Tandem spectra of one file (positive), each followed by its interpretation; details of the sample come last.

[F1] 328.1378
57.0337=1|69.0335=1|71.0129=1|73.0284=2|81.0337=1
85.0283=5 = C4H5O2+|97.0286=3|101.0232=2|103.0391=1|109.0285=4
110.0599=2|113.0233=3|120.0807=100 = C8H10N+|127.0389=4 = C6H7O3+|131.0339=2
141.0183=6 = C6H5O4+|152.0706=93 = C8H10NO2+|159.0276=1|166.0864=11 = C9H12NO2+|173.0448=1
194.0805=1|245.0835=1|246.1121=1|274.1060=1|292.1174=6 = C15H18NO5+
299.1971=1|310.1296=3|328.1406=2 = C15H22NO7+ (precursor)
Assignment: Tentative composition C15H22NO7+. (p = 0.89). RT = 7.2 min

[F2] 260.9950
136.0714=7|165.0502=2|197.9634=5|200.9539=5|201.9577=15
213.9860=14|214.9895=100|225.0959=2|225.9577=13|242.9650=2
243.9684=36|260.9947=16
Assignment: Composition C9H11BrNO3+; not identified further. The selected precursor is its M+1 isotope peak. RT = 7.6 min

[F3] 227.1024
70.0652=24 = C4H8N+|84.0444=41 = C4H6NO+|116.0706=100 = C5H10NO2+|118.0413=2|136.0188=1
170.0555=2|178.8463=2|181.0972=19 = C9H13N2O2+|198.9575=53|203.9380=3
208.9439=2|209.0918=15 = C10H13N2O3+|227.1030=45 = C10H15N2O4+ (precursor)
Assignment: [M+H]+ of C10H14N2O4; probably PyroGlu-Pro, O=C1CCC(C(=O)N2CCCC2C(=O)O)N1 or a near isomer. Class: Carboxylic acids and derivatives. (p = 0.80). RT = 7.6 min.
Candidates, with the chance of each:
PyroGlu-Pro, O=C1CCC(C(=O)N2CCCC2C(=O)O)N1 as [M+H]+ (0.28)
Glu-Pro, NC(CCC(=O)O)C(=O)N1CCCC1C(=O)O as [M+H-H2O]+ (0.06)
other (0.66)

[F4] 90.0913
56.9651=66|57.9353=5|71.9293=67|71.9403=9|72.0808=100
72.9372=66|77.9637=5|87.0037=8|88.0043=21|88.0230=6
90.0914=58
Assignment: [M+H]+ of C4H11NO; a weak lead is Dimethylethanolamine, CN(C)CCO or something close to it. Much of the strong signal is not assigned to this ion. RT = 7.2 min

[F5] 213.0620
57.0449=6 = C2H5N2+|74.9124=3|83.0603=12 = C4H7N2+|88.0757=14|102.9047=4
126.0662=50 = C5H8N3O+|140.0453=60 = C5H6N3O2+|141.0771=47 = C5H9N4O+|142.0611=28 = C5H8N3O2+|144.8187=3
156.0398=5 = C5H6N3O3+|169.0720=56 = C6H9N4O2+|213.0606=100 = C7H9N4O4+ (precursor)
Assignment: Ion C7H9N4O4+, likely [M+H]+ of C7H8N4O4; structure open. (p = 0.85). RT = 7.3 min

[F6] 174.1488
55.9347=1|74.0600=27 = C3H8NO+|80.0751=1|86.0597=1|100.0759=1 = C5H10NO+
102.0914=1 = C5H12NO+|118.0862=4 = C5H12NO2+|123.1168=4|132.0809=1|146.1469=1
148.9771=2|156.1376=1 = C9H18NO+|174.1488=100 = C9H20NO2+ (precursor)
Assignment: Tentatively CC1(C)CC(O)CC(C)(C)N1O (C9H19NO2, [M+H]+). Class: Piperidines. (p = 0.60). RT = 7.6 min.
Candidates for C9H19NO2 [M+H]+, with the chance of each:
CC1(C)CC(O)CC(C)(C)N1O (0.60)
(1-hydroxy-2,2,5,5-tetramethylpyrrolidin-3-yl)methanol, CC1(C)CC(CO)C(C)(C)N1O (0.07)
1-hydroxy-4-methoxy-2,2,6-trimethylpiperidine, COC1CC(C)N(O)C(C)(C)C1 (0.05)
other (0.28)

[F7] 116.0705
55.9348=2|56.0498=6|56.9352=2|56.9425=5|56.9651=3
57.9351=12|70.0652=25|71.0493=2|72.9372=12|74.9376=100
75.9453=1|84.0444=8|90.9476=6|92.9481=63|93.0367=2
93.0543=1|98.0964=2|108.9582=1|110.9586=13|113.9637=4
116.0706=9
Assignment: Composition C5H10NO2+; not identified further. Much of the strong signal is not assigned to this ion. RT = 6.9 min

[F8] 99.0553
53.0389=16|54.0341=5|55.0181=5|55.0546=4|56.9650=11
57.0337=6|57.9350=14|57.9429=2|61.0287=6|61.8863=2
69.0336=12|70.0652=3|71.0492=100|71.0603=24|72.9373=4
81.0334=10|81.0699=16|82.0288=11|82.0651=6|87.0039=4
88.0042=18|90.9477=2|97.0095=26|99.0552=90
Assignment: Composition C4H7N2O+; not identified further. RT = 7.1 min

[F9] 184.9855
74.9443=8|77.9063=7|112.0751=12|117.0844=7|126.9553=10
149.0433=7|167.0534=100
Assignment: Likely inorganic or metal-containing ion. A better scan would help confirm this. (p = 0.78). RT = 6.9 min

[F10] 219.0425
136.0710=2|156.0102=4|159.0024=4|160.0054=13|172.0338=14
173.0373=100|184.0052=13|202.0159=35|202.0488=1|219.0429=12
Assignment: Probably not a sample metabolite as such: iron adduct ion, FeC6H15N2O3+. (p = 0.66). RT = 7.3 min

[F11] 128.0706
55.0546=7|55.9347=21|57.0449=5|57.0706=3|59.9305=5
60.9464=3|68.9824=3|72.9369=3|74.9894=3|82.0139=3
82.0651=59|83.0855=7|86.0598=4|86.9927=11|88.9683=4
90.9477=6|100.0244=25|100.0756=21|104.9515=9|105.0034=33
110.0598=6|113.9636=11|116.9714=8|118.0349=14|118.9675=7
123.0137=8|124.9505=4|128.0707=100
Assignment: Composition C6H10NO2+; not identified further. RT = 6.9 min

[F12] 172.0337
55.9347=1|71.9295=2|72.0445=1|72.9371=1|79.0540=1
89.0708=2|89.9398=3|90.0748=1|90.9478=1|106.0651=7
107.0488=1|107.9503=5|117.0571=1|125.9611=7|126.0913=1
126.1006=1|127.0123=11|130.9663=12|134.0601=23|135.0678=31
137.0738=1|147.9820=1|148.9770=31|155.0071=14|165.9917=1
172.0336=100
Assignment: Composition C8H9ClNO+; not identified further. The selected precursor is its M+2 isotope peak. RT = 7.3 min

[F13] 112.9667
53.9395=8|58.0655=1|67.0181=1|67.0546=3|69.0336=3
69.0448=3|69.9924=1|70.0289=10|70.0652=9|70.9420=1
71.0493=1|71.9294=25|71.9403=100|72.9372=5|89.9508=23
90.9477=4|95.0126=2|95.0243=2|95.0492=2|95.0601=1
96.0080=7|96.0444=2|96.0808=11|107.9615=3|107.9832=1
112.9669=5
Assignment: Not annotated. RT = 7.2 min

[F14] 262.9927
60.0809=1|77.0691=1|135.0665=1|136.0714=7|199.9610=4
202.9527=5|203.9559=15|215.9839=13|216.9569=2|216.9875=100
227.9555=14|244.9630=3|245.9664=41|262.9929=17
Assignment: Likely inorganic or metal-containing ion. (p = 0.80). RT = 7.6 min

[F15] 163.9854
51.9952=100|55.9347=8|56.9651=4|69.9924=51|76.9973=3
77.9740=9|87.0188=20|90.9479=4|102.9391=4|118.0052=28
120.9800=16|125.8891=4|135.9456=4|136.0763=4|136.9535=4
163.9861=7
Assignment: Formula candidates: C3H3ClN3O3+, score 0.61. The first would be C3H2ClN3O3 as [M+H]+. Assuming C3H3ClN3O3+: fragments: 120.9800 C2H2ClN2O2+, 87.0188 C2H3N2O2+, 77.9740 CHClNO+, 69.9924 C2NO2+. Neutral losses: HNCO to 120.9800. RT = 7.2 min

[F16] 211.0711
70.0652=10 = C4H8N+|86.0598=5 = C4H8NO+|139.0250=10|144.9613=4|165.0657=44 = C8H9N2O2+
170.0365=21|211.0715=100 = C9H11N2O4+ (precursor)
Assignment: Ion C9H11N2O4+, likely [M+H]+ of C9H10N2O4; structure open. Class: Carboxylic acids and derivatives. (p = 0.71). RT = 7.3 min

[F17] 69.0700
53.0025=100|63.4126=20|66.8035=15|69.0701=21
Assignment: Composition C5H9+; not identified further. This ion alone may not settle the call. RT = 7.1 min

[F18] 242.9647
94.0411=11 = C6H6O+•|118.0411=3|120.0570=4|164.0468=8|172.9598=8 = C6H6BrO+
196.9597=40 = C8H6BrO+|197.1282=1|200.9545=100 = C7H6BrO2+|224.9544=38 = C9H6BrO2+|224.9772=1
242.9653=11 = C9H8BrO3+ (precursor)
Assignment: Ion C9H8BrO3+, likely [M+H]+ of C9H7BrO3; structure open. (p = 0.87). RT = 7.6 min

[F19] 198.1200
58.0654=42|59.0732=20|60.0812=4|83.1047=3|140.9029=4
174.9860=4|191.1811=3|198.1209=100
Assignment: Small ions: 60.0812 C3H10N+, 58.0654 C3H8N+. RT = 6.9 min

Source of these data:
Source: Homo sapiens
Method: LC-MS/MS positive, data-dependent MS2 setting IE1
Material: plasma
Title: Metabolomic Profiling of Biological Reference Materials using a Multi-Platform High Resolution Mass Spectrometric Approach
